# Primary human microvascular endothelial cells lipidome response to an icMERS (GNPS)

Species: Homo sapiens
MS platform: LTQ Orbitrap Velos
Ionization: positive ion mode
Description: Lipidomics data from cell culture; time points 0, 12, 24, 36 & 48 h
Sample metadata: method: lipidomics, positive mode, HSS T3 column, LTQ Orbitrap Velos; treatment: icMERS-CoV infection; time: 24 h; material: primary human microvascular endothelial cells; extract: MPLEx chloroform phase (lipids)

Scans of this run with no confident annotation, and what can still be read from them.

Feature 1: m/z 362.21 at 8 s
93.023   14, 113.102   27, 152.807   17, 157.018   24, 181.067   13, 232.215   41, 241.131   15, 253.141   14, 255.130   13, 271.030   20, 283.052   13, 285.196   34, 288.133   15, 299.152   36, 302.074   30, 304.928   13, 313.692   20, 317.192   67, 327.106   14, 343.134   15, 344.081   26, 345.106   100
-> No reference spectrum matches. Formula: undetermined.

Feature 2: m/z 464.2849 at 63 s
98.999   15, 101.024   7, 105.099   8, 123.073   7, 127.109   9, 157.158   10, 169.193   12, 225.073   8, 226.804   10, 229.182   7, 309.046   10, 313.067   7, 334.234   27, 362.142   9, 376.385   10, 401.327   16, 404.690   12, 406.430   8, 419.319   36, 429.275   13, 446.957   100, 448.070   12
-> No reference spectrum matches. Formula: undetermined. Fragments with one fitting formula: 101.024 C4H5O3+.

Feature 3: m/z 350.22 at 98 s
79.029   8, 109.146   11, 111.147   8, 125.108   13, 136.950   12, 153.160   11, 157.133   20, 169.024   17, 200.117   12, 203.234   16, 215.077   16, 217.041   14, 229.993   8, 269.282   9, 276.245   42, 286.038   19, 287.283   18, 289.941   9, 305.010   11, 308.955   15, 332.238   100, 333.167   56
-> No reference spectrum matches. Formula: undetermined. Fragments with one fitting formula: 157.133 C8H17N2O+, 79.029 C4H3N2+.

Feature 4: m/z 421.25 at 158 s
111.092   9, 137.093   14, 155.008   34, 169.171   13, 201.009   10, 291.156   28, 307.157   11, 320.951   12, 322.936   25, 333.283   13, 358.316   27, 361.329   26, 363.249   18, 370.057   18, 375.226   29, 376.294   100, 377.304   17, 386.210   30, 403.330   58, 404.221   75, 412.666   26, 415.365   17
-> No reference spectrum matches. Formula: undetermined. Fragments with one fitting formula: 111.092 C6H11N2+.

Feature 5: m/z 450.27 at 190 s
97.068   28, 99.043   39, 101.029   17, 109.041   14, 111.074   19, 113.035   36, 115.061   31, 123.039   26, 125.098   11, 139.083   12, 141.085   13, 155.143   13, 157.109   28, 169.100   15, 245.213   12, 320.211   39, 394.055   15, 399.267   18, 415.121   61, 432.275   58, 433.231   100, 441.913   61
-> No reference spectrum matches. Formula: undetermined. Fragments with one fitting formula: 169.100 C13H13+, 155.143 C10H19O+.

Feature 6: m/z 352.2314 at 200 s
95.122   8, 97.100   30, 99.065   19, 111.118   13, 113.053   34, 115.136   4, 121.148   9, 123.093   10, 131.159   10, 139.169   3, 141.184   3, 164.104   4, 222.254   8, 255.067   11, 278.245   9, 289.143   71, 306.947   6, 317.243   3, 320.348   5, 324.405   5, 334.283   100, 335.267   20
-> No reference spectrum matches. Formula: undetermined. Fragments with one fitting formula: 99.065 C3H7N4+, 97.100 C7H13+.

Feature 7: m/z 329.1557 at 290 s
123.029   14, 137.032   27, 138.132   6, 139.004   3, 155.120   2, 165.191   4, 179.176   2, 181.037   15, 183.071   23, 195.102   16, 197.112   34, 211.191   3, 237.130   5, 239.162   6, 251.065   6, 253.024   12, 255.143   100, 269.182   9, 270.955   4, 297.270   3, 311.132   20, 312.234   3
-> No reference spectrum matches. Formula: undetermined.

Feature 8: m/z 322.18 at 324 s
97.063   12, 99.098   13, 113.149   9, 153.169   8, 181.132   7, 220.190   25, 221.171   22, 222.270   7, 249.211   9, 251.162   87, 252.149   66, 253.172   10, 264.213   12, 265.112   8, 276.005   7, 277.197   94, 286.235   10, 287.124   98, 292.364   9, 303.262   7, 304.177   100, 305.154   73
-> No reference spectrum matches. Formula: undetermined.
